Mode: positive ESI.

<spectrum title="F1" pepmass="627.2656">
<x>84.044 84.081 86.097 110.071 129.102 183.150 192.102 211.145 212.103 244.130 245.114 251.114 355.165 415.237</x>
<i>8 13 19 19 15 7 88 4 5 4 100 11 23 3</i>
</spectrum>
By mass alone: 129.102 C6H13N2O+, 110.071 C5H8N3+, 86.097 C5H12N+, 84.081 C5H10N+, 84.044 C4H6NO+. Elutes at 3.7 min.

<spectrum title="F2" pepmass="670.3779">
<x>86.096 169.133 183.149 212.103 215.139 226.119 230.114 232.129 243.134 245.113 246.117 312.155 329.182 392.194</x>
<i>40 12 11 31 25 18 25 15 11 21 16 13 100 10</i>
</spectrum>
By mass alone: 86.096 C5H12N+. Elutes at 3.9 min.

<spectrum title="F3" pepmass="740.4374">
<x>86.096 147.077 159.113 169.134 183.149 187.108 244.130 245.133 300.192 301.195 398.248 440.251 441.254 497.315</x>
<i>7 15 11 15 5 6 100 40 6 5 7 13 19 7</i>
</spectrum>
Ion formula probably C34H59N8O10+. The selected precursor is its M+1 isotope peak. (p = 0.67). Elutes at 4.1 min.

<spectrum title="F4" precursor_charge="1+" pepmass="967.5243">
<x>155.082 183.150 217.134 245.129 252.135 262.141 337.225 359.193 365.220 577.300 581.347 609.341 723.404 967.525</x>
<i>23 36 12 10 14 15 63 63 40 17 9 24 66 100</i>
<assignment>"C7H11N2O2+" "C10H19N2O+" "C13H17N2O+" "" "" "" "" "" "" "" "" "" "" "C50H72N8NaO10+ precursor"</assignment>
</spectrum>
Ion formula probably C50H72N8NaO10+. Another ion of the same compound would help confirm this. (p = 0.55). Elutes at 3.9 min.

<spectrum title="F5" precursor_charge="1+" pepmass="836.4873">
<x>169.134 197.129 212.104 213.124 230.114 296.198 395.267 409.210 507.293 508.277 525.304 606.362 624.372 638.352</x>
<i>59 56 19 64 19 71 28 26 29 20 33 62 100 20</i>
<assignment>"C9H17N2O+" "C10H17N2O2+" "C9H14N3O3+" "C10H17N2O3+" "" "C15H26N3O3+" "" "" "" "" "" "" "" ""</assignment>
</spectrum>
C39H66N9O11+; most likely C39H65N9O11 as [M+H]+. No structure assigned. (p = 0.78). Elutes at 3.8 min.

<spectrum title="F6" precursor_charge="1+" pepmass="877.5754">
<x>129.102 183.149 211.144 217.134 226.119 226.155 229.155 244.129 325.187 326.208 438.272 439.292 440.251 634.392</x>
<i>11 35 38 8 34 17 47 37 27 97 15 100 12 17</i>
<assignment>"C6H13N2O+" "C10H19N2O+" "C11H19N2O2+" "C13H17N2O+" "C10H16N3O3+" "C11H20N3O2+" "C11H21N2O3+" "C10H18N3O4+" "" "" "" "" "" "C31H52N7O7+"</assignment>
</spectrum>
Ion formula probably C44H77N8O10+. Another ion of the same compound would help confirm this. (p = 0.68). Elutes at 4.1 min.

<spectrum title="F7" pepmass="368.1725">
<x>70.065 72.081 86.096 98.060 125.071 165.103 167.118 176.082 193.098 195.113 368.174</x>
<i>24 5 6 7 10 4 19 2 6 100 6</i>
<assignment>"C4H8N+" "C4H10N+" "C5H12N+" "C5H8NO+" "C6H9N2O+" "" "C9H15N2O+" "" "C10H13N2O2+" "C10H15N2O2+" "C19H22N5O3+ precursor"</assignment>
</spectrum>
Ion formula probably C19H22N5O3+. (p = 0.64). Elutes at 3.7 min.

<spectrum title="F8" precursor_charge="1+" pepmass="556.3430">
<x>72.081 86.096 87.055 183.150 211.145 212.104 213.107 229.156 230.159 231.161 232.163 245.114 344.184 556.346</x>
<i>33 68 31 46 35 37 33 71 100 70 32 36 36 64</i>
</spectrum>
By mass alone: 87.055 C3H7N2O+, 86.096 C5H12N+, 72.081 C4H10N+. Elutes at 3.8 min.

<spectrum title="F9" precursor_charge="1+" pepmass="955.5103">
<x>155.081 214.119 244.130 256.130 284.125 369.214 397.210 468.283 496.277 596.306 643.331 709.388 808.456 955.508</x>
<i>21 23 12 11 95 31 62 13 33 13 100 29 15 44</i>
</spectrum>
By mass alone: 155.081 C7H11N2O2+. Elutes at 3.9 min.

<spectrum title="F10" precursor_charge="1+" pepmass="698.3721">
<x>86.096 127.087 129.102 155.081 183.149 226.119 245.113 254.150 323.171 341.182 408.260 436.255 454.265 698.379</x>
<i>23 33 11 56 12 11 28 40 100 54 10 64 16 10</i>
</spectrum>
By mass alone: 129.102 C6H13N2O+, 127.087 C6H11N2O+, 86.096 C5H12N+. Elutes at 3.8 min.

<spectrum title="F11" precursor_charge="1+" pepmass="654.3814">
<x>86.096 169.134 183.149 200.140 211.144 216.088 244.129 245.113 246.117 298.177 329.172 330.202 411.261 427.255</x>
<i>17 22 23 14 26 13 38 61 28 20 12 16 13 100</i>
<assignment>"C5H12N+" "C9H17N2O+" "C10H19N2O+" "C9H18N3O2+" "C11H19N2O2+" "C10H10N5O+" "C10H18N3O4+" "C10H17N2O5+" "" "" "" "" "" "C20H35N4O6+"</assignment>
</spectrum>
C30H52N7O9+; most likely C30H51N7O9 as [M+H]+. No structure assigned. This scan alone may not settle the call. (p = 0.78). Elutes at 3.8 min.
Candidates for C30H51N7O9 [M+H]+, with the chance of each: CCC(C)C(NC(=O)C(N)CC(N)=O)C(=O)N1CCCC1C(=O)N1CCCC1C(=O)NC(CC(C)C)C(=O)NC(C(=O)O)C(C)O, p=37%; CC(C)CC(NC(=O)C1CCCN1C(=O)C1CCCN1C(=O)C(CC(C)C)NC(=O)C(N)CC(N)=O)C(=O)NC(C(=O)O)C(C)O, p=4%; something else, p=59%

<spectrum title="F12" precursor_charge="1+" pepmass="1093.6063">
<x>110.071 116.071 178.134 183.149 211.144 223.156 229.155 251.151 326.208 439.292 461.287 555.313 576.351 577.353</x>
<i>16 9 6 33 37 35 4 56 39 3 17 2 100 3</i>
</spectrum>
By mass alone: 116.071 C5H10NO2+, 110.071 C5H8N3+. Elutes at 3.7 min.

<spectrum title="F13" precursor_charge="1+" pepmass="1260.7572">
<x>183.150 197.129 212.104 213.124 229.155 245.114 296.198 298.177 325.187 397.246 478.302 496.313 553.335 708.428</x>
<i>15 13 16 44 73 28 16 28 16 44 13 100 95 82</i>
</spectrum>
No annotation. Elutes at 3.8 min.

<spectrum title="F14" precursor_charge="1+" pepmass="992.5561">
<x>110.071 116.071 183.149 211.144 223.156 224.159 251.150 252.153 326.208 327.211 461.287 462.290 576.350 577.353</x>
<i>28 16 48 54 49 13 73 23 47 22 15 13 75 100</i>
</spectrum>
By mass alone: 116.071 C5H10NO2+, 110.071 C5H8N3+. Elutes at 3.7 min.

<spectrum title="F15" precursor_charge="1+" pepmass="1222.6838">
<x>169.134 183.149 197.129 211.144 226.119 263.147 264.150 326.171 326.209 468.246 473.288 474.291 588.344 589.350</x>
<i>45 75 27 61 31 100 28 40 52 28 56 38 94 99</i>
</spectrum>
Unassigned. Elutes at 4.0 min.

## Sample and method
Source: Escherichia coli
Mass spectrometer: Orbitrap ID-X
Sample: extract: XAD resin; method: Orbitrap ID-X LC-MS/MS; medium: LB
Study: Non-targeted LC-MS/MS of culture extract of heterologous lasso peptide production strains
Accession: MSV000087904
